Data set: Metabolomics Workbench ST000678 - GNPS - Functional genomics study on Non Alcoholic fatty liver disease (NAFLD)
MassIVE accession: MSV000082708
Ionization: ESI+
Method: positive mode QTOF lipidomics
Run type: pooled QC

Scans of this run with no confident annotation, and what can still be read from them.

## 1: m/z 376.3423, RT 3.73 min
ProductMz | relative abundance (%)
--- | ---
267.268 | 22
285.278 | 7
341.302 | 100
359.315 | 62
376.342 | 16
Ion formula C21H46NO4+; adduct and structure open. This ion alone may not settle the call.

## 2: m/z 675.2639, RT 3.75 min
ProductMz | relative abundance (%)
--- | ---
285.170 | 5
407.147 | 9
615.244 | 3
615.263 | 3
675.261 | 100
Ion formula probably C34H43O14+. Confidence 0.57.
Peaks: 285.170 = C15H25O5+; 407.147 = C24H23O6+; 615.244 = C32H39O12+; 675.261 = C34H43O14+ (precursor)

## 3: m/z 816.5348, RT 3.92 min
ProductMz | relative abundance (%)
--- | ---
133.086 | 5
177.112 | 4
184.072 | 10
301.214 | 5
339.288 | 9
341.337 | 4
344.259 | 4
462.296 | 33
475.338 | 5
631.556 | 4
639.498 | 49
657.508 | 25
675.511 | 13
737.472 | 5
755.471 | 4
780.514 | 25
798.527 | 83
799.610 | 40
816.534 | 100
Ion formula probably C43H79NO11P+. Confidence 0.60.
Peaks: 184.072 = C5H15NO4P+; 339.288 = C21H39O3+; 344.259 = C22H34NO2+; 462.296 = C23H45NO6P+; 675.511 = C41H72O5P+; 737.472 = C41H70O9P+; 780.514 = C43H75NO9P+; 798.527 = C43H77NO10P+; 816.534 = C43H79NO11P+ (precursor)

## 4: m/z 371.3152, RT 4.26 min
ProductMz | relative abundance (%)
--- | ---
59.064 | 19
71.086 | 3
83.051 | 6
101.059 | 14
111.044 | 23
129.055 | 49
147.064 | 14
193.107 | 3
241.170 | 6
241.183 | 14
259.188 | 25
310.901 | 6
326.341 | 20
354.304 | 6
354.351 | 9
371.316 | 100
Ion formula probably C22H43O4+. This ion alone may not settle the call.

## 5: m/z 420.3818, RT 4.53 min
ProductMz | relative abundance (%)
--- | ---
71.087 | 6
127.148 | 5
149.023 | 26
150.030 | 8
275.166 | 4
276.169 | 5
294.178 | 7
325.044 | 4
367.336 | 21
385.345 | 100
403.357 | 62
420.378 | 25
Ion C27H50NO2+, likely [M+NH4]+ of C27H46O2; structure open. Class: Steroids and steroid derivatives. Confidence 0.76.
Peaks: 127.148 = C9H19+; 367.336 = C27H43+; 385.345 = C27H45O+; 403.357 = C27H47O2+; 420.378 = C27H50NO2+ (precursor)
Ranked candidates for C27H46O2 [M+NH4]+: 5Alpha-Cholestan-3Beta-Ol-6-One, CC(C)CCCC(C)C1CCC2C3CC(=O)C4CC(O)CCC4(C)C3CCC12C: 0.08; 7alpha-hydroxy-5beta-cholestan-3-one, CC(C)CCCC(C)C1CCC2C3C(O)CC4CC(=O)CCC4(C)C3CCC12C: 0.07; 15-ketocholestane, CC(C)CCCC(C)C1CC(=O)C2C3CCC4CC(O)CCC4(C)C3CCC12C: 0.07; none of these: 0.78

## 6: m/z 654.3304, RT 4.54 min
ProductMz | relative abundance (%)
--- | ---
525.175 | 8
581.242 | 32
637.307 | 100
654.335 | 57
[M+NH4]+ of C33H50O8P2; best candidate, uncertain: CC(C)(C)c1ccc(OP2(=O)OCC3(CO2)COP(=O)(Oc2ccc(C(C)(C)C)cc2C(C)(C)C)OC3)c(C(C)(C)C)c1. Confidence 0.62.
Peaks: 581.242 = C29H43O8P2+; 637.307 = C33H51O8P2+; 654.335 = C33H54NO8P2+ (precursor)
Ranked candidates for C33H50O8P2 [M+NH4]+: CC(C)(C)c1ccc(OP2(=O)OCC3(CO2)COP(=O)(Oc2ccc(C(C)(C)C)cc2C(C)(C)C)OC3)c(C(C)(C)C)c1: 0.62; none of these: 0.38

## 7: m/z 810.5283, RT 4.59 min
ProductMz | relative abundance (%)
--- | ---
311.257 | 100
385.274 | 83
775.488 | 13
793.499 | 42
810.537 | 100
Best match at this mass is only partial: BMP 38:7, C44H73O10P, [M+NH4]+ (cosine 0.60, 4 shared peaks). Formula: undetermined. Neutral losses: NH3 to 793.499.

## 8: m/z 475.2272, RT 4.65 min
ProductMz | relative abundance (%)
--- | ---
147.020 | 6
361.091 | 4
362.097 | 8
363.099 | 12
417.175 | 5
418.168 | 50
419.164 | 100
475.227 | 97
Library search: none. Tentative formulas, best first: C21H35N2O10+ (score 0.10, explains 63%). Neutral losses: C4H8 to 419.164.
